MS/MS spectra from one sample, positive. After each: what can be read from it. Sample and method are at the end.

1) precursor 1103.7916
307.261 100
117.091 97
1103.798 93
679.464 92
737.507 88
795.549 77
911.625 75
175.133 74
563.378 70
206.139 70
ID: By mass alone: 117.091 C6H13O2+. No confident formula. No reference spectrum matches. Observed at 13.0 min.

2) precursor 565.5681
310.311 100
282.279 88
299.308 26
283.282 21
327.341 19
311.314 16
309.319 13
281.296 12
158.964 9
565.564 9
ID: Best ion formula, uncertain: C36H73N2O2+. This spectrum alone may not be enough to confirm it. Observed at 13.1 min.
Assigned peaks: m/z 281.296 C18H37N2+; m/z 282.279 C18H36NO+; m/z 310.311 C20H40NO+; m/z 565.564 precursor
Candidates for C36H72N2O2 [M+H]+, with the chance of each: 0.11 N-[2-(hexadecanoylamino)ethyl]octadecanamide, CCCCCCCCCCCCCCCCCC(=O)NCCNC(=O)CCCCCCCCCCCCCCC; 0.05 CCCCCCCCCCCCCCCC(=O)NCCN(CC)C(=O)CCCCCCCCCCCCCCC (in silico); 0.84 something else

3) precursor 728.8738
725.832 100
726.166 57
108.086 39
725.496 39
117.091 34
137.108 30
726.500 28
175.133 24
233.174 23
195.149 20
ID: By mass alone: 137.108 C8H13N2+. No confident formula. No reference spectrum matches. Observed at 12.9 min.

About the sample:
Source given for the study: food metagenome
MS platform: maXis
Preparation in this study: Ethanol extraction of food samples; C18 reversed-phase UHPLC on a Bruker maXis Impact, positive-mode LC-MS/MS.
Food group: Grain_mixtures_zoo_foods_corn_base
Extract: ethanol
Material: primate browse biscuit 57
Method: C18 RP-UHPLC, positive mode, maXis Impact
Project: GFOP - Food - Plate15 grain
MassIVE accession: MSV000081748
